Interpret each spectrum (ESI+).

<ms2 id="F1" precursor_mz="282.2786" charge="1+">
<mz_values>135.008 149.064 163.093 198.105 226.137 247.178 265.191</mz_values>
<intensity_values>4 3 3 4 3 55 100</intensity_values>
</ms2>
The ion is C18H36NO+. This scan alone may not settle the call. Much of the strong signal is not assigned to this ion. RT = 26.9 min

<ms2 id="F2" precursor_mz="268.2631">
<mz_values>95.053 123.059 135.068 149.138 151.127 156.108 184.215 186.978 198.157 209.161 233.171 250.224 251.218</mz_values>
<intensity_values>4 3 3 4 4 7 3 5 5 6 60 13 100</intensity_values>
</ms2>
The ion is C17H34NO+. This scan alone may not settle the call. Much of the strong signal is not assigned to this ion. RT = 26.8 min

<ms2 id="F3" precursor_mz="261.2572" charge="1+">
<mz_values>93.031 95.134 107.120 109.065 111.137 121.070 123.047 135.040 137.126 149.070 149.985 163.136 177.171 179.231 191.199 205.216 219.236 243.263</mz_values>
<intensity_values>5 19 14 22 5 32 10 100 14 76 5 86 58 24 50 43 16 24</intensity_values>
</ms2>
The ion is C19H33+. This scan alone may not settle the call. Much of the strong signal is not assigned to this ion. RT = 27.5 min

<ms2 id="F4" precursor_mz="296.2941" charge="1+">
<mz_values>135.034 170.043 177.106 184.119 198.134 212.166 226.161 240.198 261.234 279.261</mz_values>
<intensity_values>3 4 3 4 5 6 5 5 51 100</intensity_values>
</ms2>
The ion is C19H38NO+. This scan alone may not settle the call. Much of the strong signal is not assigned to this ion. RT = 27.0 min

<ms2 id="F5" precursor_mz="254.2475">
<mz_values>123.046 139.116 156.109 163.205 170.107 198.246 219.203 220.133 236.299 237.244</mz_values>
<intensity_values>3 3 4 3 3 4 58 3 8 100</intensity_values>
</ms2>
Likely formula C16H31NO ([M+H]+, ion C16H32NO+). Class: Fatty Acyls. This scan alone may not settle the call. (p = 0.85). RT = 26.8 min

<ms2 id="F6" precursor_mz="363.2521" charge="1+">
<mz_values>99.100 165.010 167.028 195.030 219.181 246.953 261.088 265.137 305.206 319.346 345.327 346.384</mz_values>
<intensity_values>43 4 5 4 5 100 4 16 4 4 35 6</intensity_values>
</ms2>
Best ion formula, uncertain: C22H35O4+. This scan alone may not settle the call. Much of the strong signal is not assigned to this ion. RT = 26.3 min

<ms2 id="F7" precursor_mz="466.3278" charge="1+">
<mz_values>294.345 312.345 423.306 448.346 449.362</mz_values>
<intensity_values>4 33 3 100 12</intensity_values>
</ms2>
The ion is C23H49NO6P+. This scan alone may not settle the call. Much of the strong signal is not assigned to this ion. RT = 26.4 min

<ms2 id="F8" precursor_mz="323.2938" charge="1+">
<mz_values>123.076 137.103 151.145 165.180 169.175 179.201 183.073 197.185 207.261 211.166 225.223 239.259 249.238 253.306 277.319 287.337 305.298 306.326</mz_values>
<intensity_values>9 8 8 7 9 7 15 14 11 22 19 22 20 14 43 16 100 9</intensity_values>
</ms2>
Best ion formula, uncertain: C21H39O2+. This scan alone may not settle the call. Much of the strong signal is not assigned to this ion. RT = 27.9 min

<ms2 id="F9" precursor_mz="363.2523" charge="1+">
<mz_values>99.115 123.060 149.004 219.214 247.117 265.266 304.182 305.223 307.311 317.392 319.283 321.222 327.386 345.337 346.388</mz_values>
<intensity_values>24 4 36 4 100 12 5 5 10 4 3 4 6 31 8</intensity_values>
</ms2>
The ion is C22H35O4+. This scan alone may not settle the call. Much of the strong signal is not assigned to this ion. RT = 27.3 min

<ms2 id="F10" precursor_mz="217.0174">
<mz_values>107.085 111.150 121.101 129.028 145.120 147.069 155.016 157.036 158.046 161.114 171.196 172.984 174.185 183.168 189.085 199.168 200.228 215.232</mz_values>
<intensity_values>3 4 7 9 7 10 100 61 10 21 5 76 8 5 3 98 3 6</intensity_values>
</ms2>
Unassigned. RT = 26.1 min

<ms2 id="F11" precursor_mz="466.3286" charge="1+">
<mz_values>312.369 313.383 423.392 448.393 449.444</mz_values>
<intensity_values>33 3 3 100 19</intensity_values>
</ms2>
The ion is C23H49NO6P+. This scan alone may not settle the call. Much of the strong signal is not assigned to this ion. RT = 27.5 min

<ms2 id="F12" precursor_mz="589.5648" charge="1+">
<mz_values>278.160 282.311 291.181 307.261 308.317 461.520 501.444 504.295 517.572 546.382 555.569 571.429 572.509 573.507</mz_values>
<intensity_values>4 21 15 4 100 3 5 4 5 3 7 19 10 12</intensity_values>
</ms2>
Tentatively Ethylene dioleamide, CCCCCCCCC=CCCCCCCCC(=O)NCCNC(=O)CCCCCCCC=CCCCCCCCC or a related isomer (C38H72N2O2, [M+H]+). This scan alone may not settle the call. (p = 0.69). RT = 26.0 min.
Candidates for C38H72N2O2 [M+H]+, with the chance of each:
- 14% Ethylene dioleamide, CCCCCCCCC=CCCCCCCCC(=O)NCCNC(=O)CCCCCCCC=CCCCCCCCC
- 86% something else
Fragment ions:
- 517.572 C37H73+ loss of CN2O2
- 307.261 C20H35O2+

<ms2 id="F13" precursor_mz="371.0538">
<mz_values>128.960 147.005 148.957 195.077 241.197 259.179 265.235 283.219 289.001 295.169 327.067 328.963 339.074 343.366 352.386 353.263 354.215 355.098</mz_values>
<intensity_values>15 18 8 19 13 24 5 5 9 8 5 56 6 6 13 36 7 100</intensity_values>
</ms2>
Likely metal adduct ion. This scan alone may not settle the call. (p = 0.76). RT = 27.9 min

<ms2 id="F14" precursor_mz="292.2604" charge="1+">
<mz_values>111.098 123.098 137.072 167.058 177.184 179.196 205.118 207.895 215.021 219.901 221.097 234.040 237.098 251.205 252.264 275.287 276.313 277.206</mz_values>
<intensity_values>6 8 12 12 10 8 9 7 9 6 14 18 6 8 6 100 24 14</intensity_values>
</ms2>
Best ion formula, uncertain: C17H35NNaO+. This ion alone may not settle the call. Much of the strong signal is not assigned to this ion. RT = 26.6 min

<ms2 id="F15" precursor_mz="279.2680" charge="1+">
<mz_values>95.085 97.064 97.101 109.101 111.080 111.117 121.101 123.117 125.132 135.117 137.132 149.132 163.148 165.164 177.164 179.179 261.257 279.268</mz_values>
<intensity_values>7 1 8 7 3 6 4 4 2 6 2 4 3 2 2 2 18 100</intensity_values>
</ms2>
Tentatively the lipid FA 19:1 (C19H36O2, [M+H-H2O]+). (p = 0.52). RT = 27.4 min.
Fragment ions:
- 279.268 precursor
- 261.257 C19H33+ loss of H2O
- 179.179 C13H23+
- 177.164 C13H21+
- 165.164 C12H21+
- 163.148 C12H19+
- 149.132 C11H17+
- 137.132 C10H17+
- 135.117 C10H15+
- 125.132 C9H17+
- 123.117 C9H15+
- 121.101 C9H13+
- 111.117 C8H15+
- 111.080 C7H11O+
- 109.101 C8H13+
- 97.101 C7H13+
- 97.064 C6H9O+
- 95.085 C7H11+

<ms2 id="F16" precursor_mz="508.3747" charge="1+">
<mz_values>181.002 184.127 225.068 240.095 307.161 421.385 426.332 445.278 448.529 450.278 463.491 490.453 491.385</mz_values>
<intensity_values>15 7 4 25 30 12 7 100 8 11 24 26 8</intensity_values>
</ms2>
Best ion formula, uncertain: C26H55NO6P+. RT = 26.0 min

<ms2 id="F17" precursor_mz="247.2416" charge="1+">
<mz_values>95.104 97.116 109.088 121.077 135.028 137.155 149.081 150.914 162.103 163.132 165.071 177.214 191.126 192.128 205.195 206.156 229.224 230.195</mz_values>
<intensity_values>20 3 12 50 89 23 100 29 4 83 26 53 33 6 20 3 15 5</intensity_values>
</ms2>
The ion is C18H31+. This scan alone may not settle the call. Much of the strong signal is not assigned to this ion. RT = 26.5 min

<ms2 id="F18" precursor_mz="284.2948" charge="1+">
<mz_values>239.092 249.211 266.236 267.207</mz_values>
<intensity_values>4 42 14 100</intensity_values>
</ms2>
Best ion formula, uncertain: C18H38NO+. RT = 27.6 min

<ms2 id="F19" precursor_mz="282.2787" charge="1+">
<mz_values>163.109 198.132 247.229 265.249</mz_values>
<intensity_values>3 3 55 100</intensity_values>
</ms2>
Best ion formula, uncertain: C18H36NO+. RT = 28.0 min

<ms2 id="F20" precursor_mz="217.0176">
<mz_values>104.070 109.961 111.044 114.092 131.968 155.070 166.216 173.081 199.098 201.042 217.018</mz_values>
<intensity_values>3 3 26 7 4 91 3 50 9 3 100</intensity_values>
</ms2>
Fragments with one fitting formula: 111.044 C6H7O2+. RT = 27.3 min

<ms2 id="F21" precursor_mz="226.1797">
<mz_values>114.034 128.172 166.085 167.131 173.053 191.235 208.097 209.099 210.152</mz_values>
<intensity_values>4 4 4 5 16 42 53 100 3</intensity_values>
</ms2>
The ion is C13H24NO2+. This scan alone may not settle the call. Much of the strong signal is not assigned to this ion. RT = 26.7 min

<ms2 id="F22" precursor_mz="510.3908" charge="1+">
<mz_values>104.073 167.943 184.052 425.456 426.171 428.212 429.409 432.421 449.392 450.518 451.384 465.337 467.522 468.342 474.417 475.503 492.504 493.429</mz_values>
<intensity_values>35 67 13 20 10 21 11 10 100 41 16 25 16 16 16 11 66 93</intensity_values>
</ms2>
Best ion formula, uncertain: C26H57NO6P+. RT = 26.4 min

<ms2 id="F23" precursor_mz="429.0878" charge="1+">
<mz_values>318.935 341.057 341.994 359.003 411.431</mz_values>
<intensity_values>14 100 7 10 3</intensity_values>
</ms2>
Likely siloxane background ion. This scan alone may not settle the call. (p = 0.93). RT = 27.0 min

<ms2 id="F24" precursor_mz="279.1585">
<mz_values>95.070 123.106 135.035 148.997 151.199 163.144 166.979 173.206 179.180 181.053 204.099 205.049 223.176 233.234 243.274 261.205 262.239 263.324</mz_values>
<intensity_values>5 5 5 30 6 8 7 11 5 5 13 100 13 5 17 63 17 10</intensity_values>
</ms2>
The ion is C16H23O4+. This scan alone may not settle the call. Much of the strong signal is not assigned to this ion. RT = 26.2 min

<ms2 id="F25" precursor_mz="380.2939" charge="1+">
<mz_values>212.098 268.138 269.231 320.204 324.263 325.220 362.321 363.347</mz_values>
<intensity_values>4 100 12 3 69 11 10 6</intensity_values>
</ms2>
The ion is C26H38NO+. This scan alone may not settle the call. RT = 27.1 min

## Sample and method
Source: Homo sapiens
MS platform: LTQ Orbitrap Velos
Time: 7 hours
Treatment: icMERS-CoV infection
Material: Calu-3 2B4 cells
Method: lipidomics, positive mode
Title: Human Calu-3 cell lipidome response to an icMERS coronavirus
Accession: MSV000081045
